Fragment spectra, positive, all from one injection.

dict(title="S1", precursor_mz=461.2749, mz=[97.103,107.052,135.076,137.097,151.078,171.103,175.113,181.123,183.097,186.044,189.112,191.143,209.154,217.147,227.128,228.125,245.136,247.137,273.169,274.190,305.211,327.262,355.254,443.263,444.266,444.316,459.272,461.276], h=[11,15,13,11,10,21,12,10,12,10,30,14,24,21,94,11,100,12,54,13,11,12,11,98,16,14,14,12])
Tentative composition C23H41O9+. A better scan would help confirm this. RT 5.2 min.

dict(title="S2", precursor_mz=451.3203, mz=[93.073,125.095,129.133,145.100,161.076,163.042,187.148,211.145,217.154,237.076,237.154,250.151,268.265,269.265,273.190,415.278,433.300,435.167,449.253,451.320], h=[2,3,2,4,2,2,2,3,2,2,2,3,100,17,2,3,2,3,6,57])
Ion C22H47N2O5S+, likely [M+H]+ of C22H46N2O5S; structure open. A better scan would help confirm this. Estimated probability 0.70. RT 5.2 min.
Fragment ions: 451.320 C22H47N2O5S+ precursor; 268.265 C17H34NO+
Ranked candidates for C22H46N2O5S [M+H]+: CCCCCCCCCCCCCC(=O)NCCC[N+](C)(C)CC(O)CS(=O)(=O)[O-], p=24%; other, p=76%

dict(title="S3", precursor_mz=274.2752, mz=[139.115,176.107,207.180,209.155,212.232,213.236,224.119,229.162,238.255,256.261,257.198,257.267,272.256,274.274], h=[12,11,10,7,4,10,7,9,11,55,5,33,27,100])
The ion is C16H36NO2+. A better scan would help confirm this. RT 5.2 min.

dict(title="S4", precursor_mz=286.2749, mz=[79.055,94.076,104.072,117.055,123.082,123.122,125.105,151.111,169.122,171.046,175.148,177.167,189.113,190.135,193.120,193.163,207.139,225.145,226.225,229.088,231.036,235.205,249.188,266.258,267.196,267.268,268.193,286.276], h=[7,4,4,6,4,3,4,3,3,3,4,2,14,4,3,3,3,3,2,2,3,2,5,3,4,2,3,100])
Tentative composition C17H36NO2+. A better scan would help confirm this. RT 5.2 min.

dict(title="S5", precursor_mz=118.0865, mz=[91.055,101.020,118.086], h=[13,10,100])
The ion is C5H12NO2+. A better scan would help confirm this. RT 5.2 min.

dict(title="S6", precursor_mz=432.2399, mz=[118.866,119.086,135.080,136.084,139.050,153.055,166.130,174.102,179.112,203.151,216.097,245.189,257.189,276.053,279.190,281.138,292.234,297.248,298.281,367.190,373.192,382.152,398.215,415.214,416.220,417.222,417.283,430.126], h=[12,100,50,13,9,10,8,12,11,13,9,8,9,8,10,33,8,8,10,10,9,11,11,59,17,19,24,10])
Tentative composition C25H30N5O2+. Estimated probability 0.59. RT 5.2 min.
Fragment ions: 415.214 C25H27N4O2+ (NH3 lost); 373.192 C24H25N2O2+ (CH5N3 lost); 203.151 C8H19N4O2+; 174.102 C10H12N3+; 139.050 C6H7N2O2+; 135.080 C7H9N3+•; 119.086 C9H11+

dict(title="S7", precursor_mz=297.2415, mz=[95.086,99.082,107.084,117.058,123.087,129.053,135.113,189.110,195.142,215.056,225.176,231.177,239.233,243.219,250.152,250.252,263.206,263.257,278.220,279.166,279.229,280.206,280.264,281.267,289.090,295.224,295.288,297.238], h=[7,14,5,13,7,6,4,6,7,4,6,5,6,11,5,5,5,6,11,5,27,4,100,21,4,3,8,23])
Tentative composition C18H33O3+. A better scan would help confirm this. Some main peaks are unassigned, so the spectrum may be mixed. RT 5.2 min.

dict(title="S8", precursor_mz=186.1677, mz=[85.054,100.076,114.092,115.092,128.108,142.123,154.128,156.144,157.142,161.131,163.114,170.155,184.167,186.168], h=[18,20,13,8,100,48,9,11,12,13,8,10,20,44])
Not annotated. RT 5.2 min.

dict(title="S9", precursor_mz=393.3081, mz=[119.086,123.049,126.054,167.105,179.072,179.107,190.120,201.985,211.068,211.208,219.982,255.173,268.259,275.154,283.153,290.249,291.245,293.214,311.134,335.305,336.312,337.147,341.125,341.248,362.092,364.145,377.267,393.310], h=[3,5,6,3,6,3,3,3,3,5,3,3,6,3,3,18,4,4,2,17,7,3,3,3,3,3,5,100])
Tentative composition C21H42N2NaO3+. A better scan would help confirm this. RT 5.3 min.

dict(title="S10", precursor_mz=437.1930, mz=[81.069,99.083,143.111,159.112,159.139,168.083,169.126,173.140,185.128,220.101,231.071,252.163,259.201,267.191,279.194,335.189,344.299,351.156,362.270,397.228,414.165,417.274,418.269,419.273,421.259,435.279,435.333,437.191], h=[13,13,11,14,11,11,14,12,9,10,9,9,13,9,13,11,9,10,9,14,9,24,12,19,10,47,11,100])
Fragments with one fitting formula: 173.140 C7H17N4O+, 159.139 C9H19O2+. RT 5.3 min.

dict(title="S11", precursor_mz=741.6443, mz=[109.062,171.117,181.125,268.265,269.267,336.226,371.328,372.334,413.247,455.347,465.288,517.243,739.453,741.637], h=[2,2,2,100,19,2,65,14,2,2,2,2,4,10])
Tentative composition C42H85N4O6+. Estimated probability 0.81. RT 5.3 min.
Fragment ions: 371.328 C21H43N2O3+; 268.265 C17H34NO+

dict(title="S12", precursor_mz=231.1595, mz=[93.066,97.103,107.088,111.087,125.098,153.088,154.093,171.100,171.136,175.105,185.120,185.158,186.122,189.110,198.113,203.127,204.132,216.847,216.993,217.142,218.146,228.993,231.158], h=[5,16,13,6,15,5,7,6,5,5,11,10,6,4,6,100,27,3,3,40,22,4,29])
Tentative composition C12H23O4+. A better scan would help confirm this. RT 5.3 min.

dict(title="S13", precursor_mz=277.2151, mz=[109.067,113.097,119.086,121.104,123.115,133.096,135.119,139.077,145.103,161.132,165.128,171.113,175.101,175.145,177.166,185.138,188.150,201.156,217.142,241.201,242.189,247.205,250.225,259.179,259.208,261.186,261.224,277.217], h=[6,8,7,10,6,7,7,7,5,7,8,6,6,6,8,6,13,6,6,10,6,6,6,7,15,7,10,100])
The ion is C18H29O2+. A better scan would help confirm this. RT 5.3 min.

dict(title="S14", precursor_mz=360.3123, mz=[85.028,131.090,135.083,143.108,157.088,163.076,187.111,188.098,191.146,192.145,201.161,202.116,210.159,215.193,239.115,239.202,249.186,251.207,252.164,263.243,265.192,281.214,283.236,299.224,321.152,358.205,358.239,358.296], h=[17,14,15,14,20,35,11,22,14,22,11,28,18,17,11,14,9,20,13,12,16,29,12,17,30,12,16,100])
Tentative composition C20H42NO4+. A better scan would help confirm this. RT 5.3 min.

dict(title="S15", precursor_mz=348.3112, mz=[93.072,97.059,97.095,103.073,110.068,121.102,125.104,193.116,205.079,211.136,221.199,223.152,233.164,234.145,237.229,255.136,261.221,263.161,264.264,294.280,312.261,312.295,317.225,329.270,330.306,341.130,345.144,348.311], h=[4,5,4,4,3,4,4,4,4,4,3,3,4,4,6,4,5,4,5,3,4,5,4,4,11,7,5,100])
Tentative composition C19H42NO4+. A better scan would help confirm this. RT 5.3 min.

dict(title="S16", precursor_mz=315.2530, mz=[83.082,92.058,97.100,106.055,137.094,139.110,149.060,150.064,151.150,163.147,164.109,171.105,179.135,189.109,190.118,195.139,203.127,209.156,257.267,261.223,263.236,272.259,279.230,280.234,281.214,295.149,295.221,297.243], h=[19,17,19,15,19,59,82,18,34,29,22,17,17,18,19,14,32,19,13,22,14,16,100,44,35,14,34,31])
Ion C18H35O4+, likely [M+H]+ of C18H34O4; structure open. Some main peaks are unassigned, so the spectrum may be mixed. RT 5.3 min.

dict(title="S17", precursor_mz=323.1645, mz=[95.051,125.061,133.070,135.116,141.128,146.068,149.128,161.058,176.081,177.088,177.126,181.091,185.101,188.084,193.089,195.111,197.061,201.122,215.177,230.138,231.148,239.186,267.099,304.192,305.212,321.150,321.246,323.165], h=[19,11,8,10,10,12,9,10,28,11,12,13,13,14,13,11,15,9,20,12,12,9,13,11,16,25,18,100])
Tentative composition C16H28NaO3S+. Another ion of the same compound would help confirm this. RT 5.3 min.

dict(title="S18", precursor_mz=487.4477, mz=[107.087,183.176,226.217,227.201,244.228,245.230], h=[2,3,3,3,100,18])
[2M+H]+ of C14H29NO2; a weak lead is N-lauroylethanolamine, CCCCCCCCCCCC(=O)NCCO or something close to it. Another ion of the same compound would help confirm this. Estimated probability 0.54. RT 5.3 min.
Fragment ions: 244.228 C14H30NO2+

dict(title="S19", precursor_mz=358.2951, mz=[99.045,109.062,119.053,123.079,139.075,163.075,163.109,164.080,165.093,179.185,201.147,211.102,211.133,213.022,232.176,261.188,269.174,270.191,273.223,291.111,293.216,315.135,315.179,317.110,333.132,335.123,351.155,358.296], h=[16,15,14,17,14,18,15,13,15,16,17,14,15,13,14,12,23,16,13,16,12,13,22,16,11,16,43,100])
The ion is C20H40NO4+. A better scan would help confirm this. Some main peaks are unassigned, so the spectrum may be mixed. RT 5.4 min.

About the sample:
Source: Homo sapiens
Instrument: maXis
Preparation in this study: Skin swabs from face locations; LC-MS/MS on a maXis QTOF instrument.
Time: day 1, 0 hours after first use
Material: facial skin swab
Treatment: Colgate facial cleanser
Project: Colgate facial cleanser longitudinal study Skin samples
Tags: Facial cleanser, skin, temporal
